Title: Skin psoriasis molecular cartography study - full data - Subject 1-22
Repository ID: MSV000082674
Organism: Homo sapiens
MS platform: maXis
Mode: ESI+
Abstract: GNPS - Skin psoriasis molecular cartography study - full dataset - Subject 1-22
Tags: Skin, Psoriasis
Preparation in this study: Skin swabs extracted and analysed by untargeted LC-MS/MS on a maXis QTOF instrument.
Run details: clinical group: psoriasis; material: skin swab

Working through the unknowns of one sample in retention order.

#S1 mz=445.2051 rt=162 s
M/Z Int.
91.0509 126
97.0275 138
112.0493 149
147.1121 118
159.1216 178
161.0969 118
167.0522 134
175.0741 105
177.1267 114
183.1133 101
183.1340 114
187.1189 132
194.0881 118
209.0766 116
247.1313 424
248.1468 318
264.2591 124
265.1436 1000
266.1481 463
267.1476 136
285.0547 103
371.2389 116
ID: Ion formula C21H33O10+; adduct and structure open. This scan alone may not settle the call. Some main peaks are unassigned, so the spectrum may be mixed.

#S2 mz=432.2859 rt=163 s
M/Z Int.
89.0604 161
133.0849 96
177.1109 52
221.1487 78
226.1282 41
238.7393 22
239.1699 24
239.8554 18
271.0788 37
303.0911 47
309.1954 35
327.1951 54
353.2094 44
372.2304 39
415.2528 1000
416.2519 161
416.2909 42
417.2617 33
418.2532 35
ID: Ion formula probably C24H38N3O4+. This scan alone may not settle the call. Some main peaks are unassigned, so the spectrum may be mixed.

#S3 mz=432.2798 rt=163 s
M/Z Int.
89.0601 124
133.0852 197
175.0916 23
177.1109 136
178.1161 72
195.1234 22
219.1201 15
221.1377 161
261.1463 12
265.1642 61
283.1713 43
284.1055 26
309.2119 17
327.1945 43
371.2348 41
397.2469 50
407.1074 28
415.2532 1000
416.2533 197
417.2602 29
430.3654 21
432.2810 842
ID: [M+NH4]+ of C18H38O10, probably Nonaethylene glycol, OCCOCCOCCOCCOCCOCCOCCOCCOCCO. Class: Organooxygen compounds. Confidence 0.86.
Peaks: 432.2810: precursor | 415.2532: C18H39O10+ | 221.1377: C10H21O5+ | 177.1109: C8H17O4+ | 133.0852: C6H13O3+ | 89.0601: C4H9O2+
Candidates for C18H38O10 [M+NH4]+, with the chance of each: Nonaethylene glycol, OCCOCCOCCOCCOCCOCCOCCOCCOCCO: 86% | other: 14%

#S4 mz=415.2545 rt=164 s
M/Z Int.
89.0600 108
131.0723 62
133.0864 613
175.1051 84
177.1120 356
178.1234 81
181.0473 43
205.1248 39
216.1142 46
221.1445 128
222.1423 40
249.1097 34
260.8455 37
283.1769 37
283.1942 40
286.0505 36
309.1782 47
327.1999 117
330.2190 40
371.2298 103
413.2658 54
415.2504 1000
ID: [M+H]+ of C18H38O10, probably Nonaethylene glycol, OCCOCCOCCOCCOCCOCCOCCOCCOCCO. This scan alone may not settle the call. Confidence 0.74.
Peaks: 415.2504: precursor | 371.2298: C16H35O9+ | 327.1999: C14H31O8+ | 283.1769: C12H27O7+ | 177.1120: C8H17O4+ | 133.0864: C6H13O3+ | 89.0600: C4H9O2+
Candidates for C18H38O10 [M+H]+, with the chance of each: Nonaethylene glycol, OCCOCCOCCOCCOCCOCCOCCOCCOCCO: 74% | OCCOCCOCCOCC(COCCO)COCCOCCOCCO: 7% | COCOCOCCCOCOCCCOCOCCCOCCOCCO: 3% | other: 16%

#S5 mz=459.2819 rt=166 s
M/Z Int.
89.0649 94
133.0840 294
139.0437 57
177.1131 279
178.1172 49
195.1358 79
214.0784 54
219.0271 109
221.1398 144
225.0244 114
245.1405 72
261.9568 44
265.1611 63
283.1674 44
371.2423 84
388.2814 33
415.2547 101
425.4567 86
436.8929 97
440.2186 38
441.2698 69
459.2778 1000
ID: Ion formula probably C20H43O11+.

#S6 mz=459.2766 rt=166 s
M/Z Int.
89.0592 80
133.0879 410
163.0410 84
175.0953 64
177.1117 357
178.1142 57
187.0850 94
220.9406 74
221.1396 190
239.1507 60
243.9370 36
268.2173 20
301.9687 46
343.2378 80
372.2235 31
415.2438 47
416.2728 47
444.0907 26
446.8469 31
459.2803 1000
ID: Ion formula probably C20H43O11+.

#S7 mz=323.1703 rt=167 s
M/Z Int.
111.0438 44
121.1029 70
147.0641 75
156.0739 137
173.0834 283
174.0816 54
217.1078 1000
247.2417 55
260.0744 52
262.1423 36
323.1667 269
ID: Likely formula C14H26O8 ([M+H]+, ion C14H27O8+). Confidence 0.70.
Peaks: 323.1667: precursor | 217.1078: C10H17O5+ | 147.0641: C6H11O4+ | 111.0438: C6H7O2+
Candidates for C14H26O8 [M+H]+, with the chance of each: bis[2-(2-hydroxyethoxy)ethyl] hexanedioate, O=C(CCCCC(=O)OCCOCCO)OCCOCCO: 44% | other: 56%

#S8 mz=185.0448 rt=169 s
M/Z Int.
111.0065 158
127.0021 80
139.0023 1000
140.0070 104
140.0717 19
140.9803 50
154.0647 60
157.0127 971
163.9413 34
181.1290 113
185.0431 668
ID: Likely formula C8H8O5 ([M+H]+, ion C8H9O5+). Confidence 0.75.
Peaks: 185.0431: precursor | 157.0127: C6H5O5+ | 127.0021: C5H3O4+ | 111.0065: C5H3O3+

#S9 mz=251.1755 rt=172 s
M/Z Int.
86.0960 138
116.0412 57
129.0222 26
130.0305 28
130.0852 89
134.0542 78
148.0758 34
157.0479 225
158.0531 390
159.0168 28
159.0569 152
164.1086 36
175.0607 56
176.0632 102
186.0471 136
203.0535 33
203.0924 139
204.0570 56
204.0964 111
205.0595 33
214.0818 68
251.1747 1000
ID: Ion formula probably C14H23N2O2+. This scan alone may not settle the call. Some main peaks are unassigned, so the spectrum may be mixed.

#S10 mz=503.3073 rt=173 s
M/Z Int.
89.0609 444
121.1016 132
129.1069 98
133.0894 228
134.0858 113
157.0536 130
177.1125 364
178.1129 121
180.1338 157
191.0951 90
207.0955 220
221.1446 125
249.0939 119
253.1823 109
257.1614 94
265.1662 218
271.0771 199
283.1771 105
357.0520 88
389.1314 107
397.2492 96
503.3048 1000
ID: [M+H]+ of C22H46O12, probably undecaethylene glycol, OCCOCCOCCOCCOCCOCCOCCOCCOCCOCCOCCO.

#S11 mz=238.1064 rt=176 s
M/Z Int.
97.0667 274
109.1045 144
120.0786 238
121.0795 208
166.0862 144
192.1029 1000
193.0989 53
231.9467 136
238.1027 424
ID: [M+H]+ of C12H15NO4; best candidate, uncertain: N-lactoyl-phenylalanine, CC(O)C(=O)NC(Cc1ccccc1)C(=O)O. Class: Carboxylic acids and derivatives. This scan alone may not settle the call. Confidence 0.57.
Peaks: 192.1029: C11H14NO2+ | 166.0862: C9H12NO2+
Candidates for C12H15NO4 [M+H]+, with the chance of each: N-lactoyl-phenylalanine, CC(O)C(=O)NC(Cc1ccccc1)C(=O)O: 57% | 3-hydroxypropionyl phenylalanine, O=C(CCO)NC(Cc1ccccc1)C(=O)O: 6% | other: 37%

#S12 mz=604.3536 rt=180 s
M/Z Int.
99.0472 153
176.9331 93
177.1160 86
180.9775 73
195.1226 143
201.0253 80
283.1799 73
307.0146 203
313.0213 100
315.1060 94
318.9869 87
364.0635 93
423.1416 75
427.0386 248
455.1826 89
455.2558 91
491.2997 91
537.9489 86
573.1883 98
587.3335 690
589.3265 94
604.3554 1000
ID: Ion formula C26H54NO14+; adduct and structure open. This scan alone may not settle the call.

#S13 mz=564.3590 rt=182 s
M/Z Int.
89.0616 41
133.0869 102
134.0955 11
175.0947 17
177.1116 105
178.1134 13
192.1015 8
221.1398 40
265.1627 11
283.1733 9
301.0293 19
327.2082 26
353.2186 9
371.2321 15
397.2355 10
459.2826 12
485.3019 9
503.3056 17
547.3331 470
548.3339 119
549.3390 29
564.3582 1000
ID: [M+NH4]+ of C24H50O13, probably dodecaethylene glycol, OCCOCCOCCOCCOCCOCCOCCOCCOCCOCCOCCOCCO. Class: Organooxygen compounds. Confidence 0.80.
Peaks: 564.3582: precursor | 547.3331: C24H51O13+ | 221.1398: C10H21O5+ | 177.1116: C8H17O4+ | 133.0869: C6H13O3+
Candidates for C24H50O13 [M+NH4]+, with the chance of each: dodecaethylene glycol, OCCOCCOCCOCCOCCOCCOCCOCCOCCOCCOCCOCCO: 80% | other: 20%

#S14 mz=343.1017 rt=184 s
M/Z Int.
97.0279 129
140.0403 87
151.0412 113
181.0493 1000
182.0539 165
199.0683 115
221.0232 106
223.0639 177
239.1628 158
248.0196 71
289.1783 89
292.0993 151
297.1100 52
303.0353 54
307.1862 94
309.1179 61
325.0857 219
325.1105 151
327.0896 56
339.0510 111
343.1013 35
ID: Ion formula C15H19O9+; adduct and structure open. This scan alone may not settle the call. Some main peaks are unassigned, so the spectrum may be mixed.

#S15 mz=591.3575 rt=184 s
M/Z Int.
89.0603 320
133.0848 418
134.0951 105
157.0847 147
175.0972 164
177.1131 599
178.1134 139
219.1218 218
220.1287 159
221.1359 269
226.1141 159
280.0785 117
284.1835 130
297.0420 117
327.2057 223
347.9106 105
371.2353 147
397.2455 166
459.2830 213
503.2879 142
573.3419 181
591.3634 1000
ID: [M+H]+ of C26H54O14, probably HO-PEG13-OH, OCCOCCOCCOCCOCCOCCOCCOCCOCCOCCOCCOCCOCCO. Confidence 0.83.
Peaks: 591.3634: precursor | 503.2879: C25H43O10+ | 459.2830: C20H43O11+ | 397.2455: C18H37O9+ | 219.1218: C10H19O5+ | 177.1131: C8H17O4+ | 175.0972: C8H15O4+ | 133.0848: C6H13O3+ | 89.0603: C4H9O2+
Candidates for C26H54O14 [M+H]+, with the chance of each: HO-PEG13-OH, OCCOCCOCCOCCOCCOCCOCCOCCOCCOCCOCCOCCOCCO: 83% | other: 17%

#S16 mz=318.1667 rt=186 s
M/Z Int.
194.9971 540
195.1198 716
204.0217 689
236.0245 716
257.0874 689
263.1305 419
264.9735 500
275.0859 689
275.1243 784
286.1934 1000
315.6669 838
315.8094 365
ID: Ion formula probably C16H25NNaO4+. Another ion of the same compound would help confirm this. Some main peaks are unassigned, so the spectrum may be mixed.

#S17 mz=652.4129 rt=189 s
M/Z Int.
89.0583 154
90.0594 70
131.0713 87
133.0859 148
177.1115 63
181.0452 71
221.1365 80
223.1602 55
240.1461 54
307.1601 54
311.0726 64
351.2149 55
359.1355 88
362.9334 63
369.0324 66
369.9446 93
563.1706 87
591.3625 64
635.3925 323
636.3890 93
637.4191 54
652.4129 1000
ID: Ion formula probably C28H62NO15+. This scan alone may not settle the call.

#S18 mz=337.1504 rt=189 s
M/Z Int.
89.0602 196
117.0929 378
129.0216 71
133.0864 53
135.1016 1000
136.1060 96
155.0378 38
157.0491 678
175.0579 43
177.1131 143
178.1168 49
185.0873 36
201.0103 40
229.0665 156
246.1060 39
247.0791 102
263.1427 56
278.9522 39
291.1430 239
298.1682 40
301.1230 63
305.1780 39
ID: Ion formula probably C14H25O9+. Another ion of the same compound would help confirm this. Confidence 0.76.
Peaks: 291.1430: C13H23O7+ | 177.1131: C8H17O4+ | 157.0491: C7H9O4+ | 135.1016: C6H15O3+ | 133.0864: C6H13O3+ | 89.0602: C4H9O2+

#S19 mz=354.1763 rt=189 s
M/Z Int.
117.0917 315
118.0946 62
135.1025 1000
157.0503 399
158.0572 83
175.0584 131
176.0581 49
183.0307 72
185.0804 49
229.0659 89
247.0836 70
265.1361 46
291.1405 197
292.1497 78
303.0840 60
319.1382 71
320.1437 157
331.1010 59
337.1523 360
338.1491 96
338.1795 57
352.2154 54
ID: Likely formula C14H24O9 ([M+NH4]+, ion C14H28NO9+). Class: Carboxylic acids and derivatives. Confidence 0.90.
Peaks: 319.1382: C14H23O8+ | 185.0804: C9H13O4+ | 157.0503: C7H9O4+ | 135.1025: C6H15O3+ | 117.0917: C6H13O2+
Candidates for C14H24O9 [M+NH4]+, with the chance of each: CCOCCOCCOC(=O)CC(O)(CC(=O)OCC)C(=O)O: 49% | other: 51%

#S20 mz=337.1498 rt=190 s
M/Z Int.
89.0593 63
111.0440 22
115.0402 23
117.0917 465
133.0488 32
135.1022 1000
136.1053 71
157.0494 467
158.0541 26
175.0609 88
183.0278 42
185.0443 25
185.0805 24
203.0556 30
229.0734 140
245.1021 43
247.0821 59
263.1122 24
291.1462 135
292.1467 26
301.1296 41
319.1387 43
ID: [M+H]+ of C14H24O9, probably CCOCCOCCOC(=O)CC(O)(CC(=O)OCC)C(=O)O. Class: Carboxylic acids and derivatives. Confidence 0.72.
Peaks: 319.1387: C14H23O8+ | 301.1296: C14H21O7+ | 291.1462: C13H23O7+ | 247.0821: C10H15O7+ | 245.1021: C11H17O6+ | 183.0278: C8H7O5+ | 175.0609: C7H11O5+ | 157.0494: C7H9O4+ | 135.1022: C6H15O3+ | 117.0917: C6H13O2+ | 89.0593: C4H9O2+
Candidates for C14H24O9 [M+H]+, with the chance of each: CCOCCOCCOC(=O)CC(O)(CC(=O)OCC)C(=O)O: 72% | other: 28%

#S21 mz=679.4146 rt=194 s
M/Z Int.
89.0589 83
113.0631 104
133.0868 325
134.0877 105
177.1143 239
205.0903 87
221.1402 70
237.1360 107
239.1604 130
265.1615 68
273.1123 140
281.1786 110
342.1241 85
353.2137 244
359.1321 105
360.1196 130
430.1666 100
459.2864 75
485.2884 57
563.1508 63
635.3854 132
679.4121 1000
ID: Ion formula probably C30H63O16+. This scan alone may not settle the call.

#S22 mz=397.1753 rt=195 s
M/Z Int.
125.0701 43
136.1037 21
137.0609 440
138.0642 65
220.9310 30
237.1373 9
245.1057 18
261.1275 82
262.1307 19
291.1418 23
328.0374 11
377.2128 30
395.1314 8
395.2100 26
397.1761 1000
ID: Ion formula probably C22H25N2O5+. Confidence 0.63.
Peaks: 397.1761: precursor | 261.1275: C19H17O+ | 245.1057: C17H13N2+ | 137.0609: C8H9O2+ | 125.0701: C6H9N2O+
Candidates for C22H24N2O5 [M+H]+, with the chance of each: COc1cc(CCc2cc(CCc3ccc(O)c(OC)c3)[nH]c(=O)n2)ccc1O: 30% | COc1ccc(CNC2(Cc3cc(COc4ccccc4)on3)COC2)c(O)c1: 11% | COc1ccc(-c2cc(CC3(NCc4ccc(OC)cc4O)COC3)no2)cc1: 8% | other: 51%
